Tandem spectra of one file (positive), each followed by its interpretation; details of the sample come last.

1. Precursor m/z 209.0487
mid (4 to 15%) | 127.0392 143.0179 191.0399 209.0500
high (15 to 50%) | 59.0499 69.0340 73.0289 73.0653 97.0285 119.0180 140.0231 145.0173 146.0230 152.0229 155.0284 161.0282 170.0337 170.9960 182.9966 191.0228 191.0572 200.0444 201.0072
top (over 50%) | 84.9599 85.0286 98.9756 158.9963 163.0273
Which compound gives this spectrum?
Low-mass fragments fit 85.0286 C4H5O2+, 73.0653 C4H9O+, 73.0289 C3H5O2+, 69.0340 C4H5O+, 59.0499 C3H7O+. Formula: undetermined. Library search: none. RT = 86 s

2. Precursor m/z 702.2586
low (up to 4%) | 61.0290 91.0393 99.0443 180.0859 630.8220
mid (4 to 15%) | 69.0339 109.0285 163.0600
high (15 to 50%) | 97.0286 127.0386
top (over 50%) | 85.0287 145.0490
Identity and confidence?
Tentative formulas, best first: C31H44NO17+ (86% of fragment height). Top candidate: [M+NH4]+ of C31H40O17. If C31H44NO17+: fragment formulas: 163.0600 C6H11O5+, 145.0490 C6H9O4+, 127.0386 C6H7O3+, 109.0285 C6H5O2+, 97.0286 C5H5O2+, 85.0287 C4H5O2+, 69.0339 C4H5O+. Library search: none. RT = 89 s

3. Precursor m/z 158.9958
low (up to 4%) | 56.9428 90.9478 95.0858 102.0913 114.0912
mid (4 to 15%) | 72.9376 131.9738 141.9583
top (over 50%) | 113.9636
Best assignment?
Reads as inorganic or metal-containing ion. (p = 0.80). RT = 108 s

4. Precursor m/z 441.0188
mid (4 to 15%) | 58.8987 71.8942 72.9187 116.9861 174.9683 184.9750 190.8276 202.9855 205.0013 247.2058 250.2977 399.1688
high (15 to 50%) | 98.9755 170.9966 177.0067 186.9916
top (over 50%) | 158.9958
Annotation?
Tentative formulas, best first: C11H15N4O11P2+ (74% of fragment height). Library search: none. RT = 109 s

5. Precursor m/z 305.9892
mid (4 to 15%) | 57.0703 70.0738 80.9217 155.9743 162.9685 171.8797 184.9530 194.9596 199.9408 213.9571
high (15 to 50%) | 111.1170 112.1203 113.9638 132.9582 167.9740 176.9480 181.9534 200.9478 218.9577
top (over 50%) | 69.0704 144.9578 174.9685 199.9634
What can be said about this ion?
Neutral losses: C5H7NO3 to 176.9480. Low-mass fragments fit 69.0704 C5H9+, 57.0703 C4H9+. Tentative formulas, best first: C7H11NNaO7P2+ (87% of fragment height). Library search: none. RT = 111 s

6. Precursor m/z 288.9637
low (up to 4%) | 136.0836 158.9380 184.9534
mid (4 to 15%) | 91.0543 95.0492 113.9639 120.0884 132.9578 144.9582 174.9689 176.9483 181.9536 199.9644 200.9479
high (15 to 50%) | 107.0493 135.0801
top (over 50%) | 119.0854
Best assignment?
Formula: undetermined. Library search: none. RT = 114 s

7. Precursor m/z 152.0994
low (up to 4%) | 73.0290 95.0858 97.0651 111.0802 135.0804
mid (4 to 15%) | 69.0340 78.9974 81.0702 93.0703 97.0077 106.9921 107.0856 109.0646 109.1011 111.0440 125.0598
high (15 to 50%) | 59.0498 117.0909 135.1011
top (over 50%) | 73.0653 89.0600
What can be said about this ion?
C6H15O4+; most likely C6H14O4 as [M+H]+. No structure assigned. Class: Organooxygen compounds. What was isolated is the M+1 isotope of that ion. (p = 0.90). RT = 118 s

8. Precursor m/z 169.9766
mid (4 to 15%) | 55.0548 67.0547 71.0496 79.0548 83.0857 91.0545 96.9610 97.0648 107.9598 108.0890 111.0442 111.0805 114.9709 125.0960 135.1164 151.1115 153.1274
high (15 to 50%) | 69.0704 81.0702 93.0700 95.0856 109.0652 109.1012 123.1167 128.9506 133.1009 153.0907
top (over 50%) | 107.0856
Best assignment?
Formula: undetermined. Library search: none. RT = 135 s

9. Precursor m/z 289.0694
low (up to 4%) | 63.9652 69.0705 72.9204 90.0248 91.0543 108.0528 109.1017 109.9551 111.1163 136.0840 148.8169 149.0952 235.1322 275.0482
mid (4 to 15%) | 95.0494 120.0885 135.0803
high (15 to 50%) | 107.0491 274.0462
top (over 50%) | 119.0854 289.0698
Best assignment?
C15H13O6+; most likely C15H12O6 as [M+H]+. No structure assigned. RT = 472 s

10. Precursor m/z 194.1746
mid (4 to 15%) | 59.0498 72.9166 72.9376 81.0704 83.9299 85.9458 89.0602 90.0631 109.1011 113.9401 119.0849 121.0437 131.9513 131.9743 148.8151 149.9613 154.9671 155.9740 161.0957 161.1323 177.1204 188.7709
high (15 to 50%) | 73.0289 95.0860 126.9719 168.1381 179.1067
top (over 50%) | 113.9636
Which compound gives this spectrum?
Formula: undetermined. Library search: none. RT = 474 s

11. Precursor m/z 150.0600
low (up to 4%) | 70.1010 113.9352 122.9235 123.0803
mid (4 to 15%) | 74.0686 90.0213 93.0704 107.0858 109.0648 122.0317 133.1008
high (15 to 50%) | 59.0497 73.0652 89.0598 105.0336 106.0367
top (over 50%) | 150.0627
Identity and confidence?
Low-mass fragments fit 89.0598 C4H9O2+, 73.0652 C4H9O+, 59.0497 C3H7O+. Often a marker: 89.0598 (polyethylene glycol unit); isomers are possible. Formula: undetermined. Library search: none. RT = 564 s

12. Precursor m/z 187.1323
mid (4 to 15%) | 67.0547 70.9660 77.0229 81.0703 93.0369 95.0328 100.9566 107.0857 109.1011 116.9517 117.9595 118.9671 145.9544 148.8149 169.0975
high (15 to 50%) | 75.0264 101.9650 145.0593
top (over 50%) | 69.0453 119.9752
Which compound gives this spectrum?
The ion is C10H19O3+. This scan alone may not settle the call. Much of the strong signal is not assigned to this ion. RT = 615 s

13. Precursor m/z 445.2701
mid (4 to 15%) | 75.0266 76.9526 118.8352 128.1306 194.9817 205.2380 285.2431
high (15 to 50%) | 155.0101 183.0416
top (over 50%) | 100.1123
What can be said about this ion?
Best ion formula, uncertain: C23H42O6P+. This ion alone may not settle the call. Much of the strong signal is not assigned to this ion. RT = 629 s

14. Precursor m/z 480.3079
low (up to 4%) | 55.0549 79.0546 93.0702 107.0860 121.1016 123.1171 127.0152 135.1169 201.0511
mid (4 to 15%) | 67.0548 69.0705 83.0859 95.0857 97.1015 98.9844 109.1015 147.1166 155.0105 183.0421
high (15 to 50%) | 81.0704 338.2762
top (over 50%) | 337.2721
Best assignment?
Tentatively CCCCCC=CCC=CCCCCCCCC(=O)OCC(O)COP(=O)(O)OCC or a related isomer (C23H43O7P, [M+NH4]+). Class: Glycerophospholipids. (p = 0.52). RT = 664 s.
Annotated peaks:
  67.0548: C5H7+
  69.0705: C5H9+
  81.0704: C6H9+
  83.0859: C6H11+
  95.0857: C7H11+
  97.1015: C7H13+
  98.9844: H4O4P+
  109.1015: C8H13+
  147.1166: C11H15+
  155.0105: C3H8O5P+
  183.0421: C5H12O5P+
  337.2721: C21H37O3+ (C2H10NO4P lost)
Candidates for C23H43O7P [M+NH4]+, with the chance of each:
  37% CCCCCC=CCC=CCCCCCCCC(=O)OCC(O)COP(=O)(O)OCC
  4% CCCCCC=CCC=CCCCCCCCC(=O)OC(CO)COP(=O)(O)OCC (in silico)
  59% other

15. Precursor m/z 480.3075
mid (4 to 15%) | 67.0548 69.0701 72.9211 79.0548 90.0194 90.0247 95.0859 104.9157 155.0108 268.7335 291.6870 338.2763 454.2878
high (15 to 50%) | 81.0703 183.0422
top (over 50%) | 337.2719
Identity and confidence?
Tentatively CCCCCC=CCC=CCCCCCCCC(=O)OCC(O)COP(=O)(O)OCC or a related isomer (C23H43O7P, [M+NH4]+). Class: Glycerophospholipids. (p = 0.51). RT = 797 s.
Annotated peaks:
  67.0548: C5H7+
  69.0701: C5H9+
  79.0548: C6H7+
  81.0703: C6H9+
  95.0859: C7H11+
  155.0108: C3H8O5P+
  183.0422: C5H12O5P+
  337.2719: C21H37O3+ (C2H10NO4P lost)
Candidates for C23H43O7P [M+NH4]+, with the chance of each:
  29% CCCCCC=CCC=CCCCCCCCC(=O)OCC(O)COP(=O)(O)OCC
  4% CCCCCC=CCC=CCCCCCCCC(=O)OC(CO)COP(=O)(O)OCC (in silico)
  67% other

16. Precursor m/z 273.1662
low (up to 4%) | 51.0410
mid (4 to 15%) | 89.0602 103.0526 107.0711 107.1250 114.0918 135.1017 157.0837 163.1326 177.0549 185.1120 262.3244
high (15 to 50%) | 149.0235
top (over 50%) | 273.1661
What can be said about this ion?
Low-mass fragments fit 163.1326 C8H19O3+, 135.1017 C6H15O3+, 107.0711 C4H11O3+, 89.0602 C4H9O2+. Often a marker: 89.0602 (polyethylene glycol unit); isomers are possible. Formula: undetermined. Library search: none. RT = 826 s

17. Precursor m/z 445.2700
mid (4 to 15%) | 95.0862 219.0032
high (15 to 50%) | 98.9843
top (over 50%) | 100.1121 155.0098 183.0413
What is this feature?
Low-mass fragments fit 100.1121 C6H14N+, 95.0862 C7H11+. Formula: undetermined. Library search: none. RT = 829 s

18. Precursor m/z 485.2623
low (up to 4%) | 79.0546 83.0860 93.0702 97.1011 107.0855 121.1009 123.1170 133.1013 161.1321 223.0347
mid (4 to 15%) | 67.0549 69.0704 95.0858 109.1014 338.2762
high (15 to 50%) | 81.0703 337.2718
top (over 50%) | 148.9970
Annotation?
Tentatively CCCCCC=CCC=CCCCCCCCC(=O)OCC(O)COP(=O)(O)OCC or a related isomer (C23H43O7P, [M+Na]+). Class: Glycerophospholipids. (p = 0.52). RT = 831 s.
Annotated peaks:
  67.0549: C5H7+
  69.0704: C5H9+
  81.0703: C6H9+
  95.0858: C7H11+
  109.1014: C8H13+
  148.9970: C2H7NaO4P+
Candidates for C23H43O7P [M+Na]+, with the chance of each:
  21% CCCCCC=CCC=CCCCCCCCC(=O)OCC(O)COP(=O)(O)OCC
  8% CCCCCC=CCC=CCCCCCCCC(=O)OCC(O)COP(=O)(OC)OC (in silico)
  71% other

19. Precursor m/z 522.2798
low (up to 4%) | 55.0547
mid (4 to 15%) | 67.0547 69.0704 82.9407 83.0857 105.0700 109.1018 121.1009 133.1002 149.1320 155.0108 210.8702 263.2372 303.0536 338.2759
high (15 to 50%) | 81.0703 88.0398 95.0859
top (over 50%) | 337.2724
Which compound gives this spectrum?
Probably LPS 18:2, C24H44NO9P, as [M+H]+. (p = 0.82). RT = 852 s.
Annotated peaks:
  67.0547: C5H7+
  69.0704: C5H9+
  81.0703: C6H9+
  83.0857: C6H11+
  88.0398: C3H6NO2+
  95.0859: C7H11+
  105.0700: C8H9+
  109.1018: C8H13+
  121.1009: C9H13+
  133.1002: C10H13+
  149.1320: C11H17+
  155.0108: C3H8O5P+
  263.2372: C18H31O+
  337.2724: C21H37O3+ (C3H8NO6P lost)

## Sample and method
Listed for the study as a whole: Bacteria, Fungi
Mass spectrometer: Q Exactive Plus
Study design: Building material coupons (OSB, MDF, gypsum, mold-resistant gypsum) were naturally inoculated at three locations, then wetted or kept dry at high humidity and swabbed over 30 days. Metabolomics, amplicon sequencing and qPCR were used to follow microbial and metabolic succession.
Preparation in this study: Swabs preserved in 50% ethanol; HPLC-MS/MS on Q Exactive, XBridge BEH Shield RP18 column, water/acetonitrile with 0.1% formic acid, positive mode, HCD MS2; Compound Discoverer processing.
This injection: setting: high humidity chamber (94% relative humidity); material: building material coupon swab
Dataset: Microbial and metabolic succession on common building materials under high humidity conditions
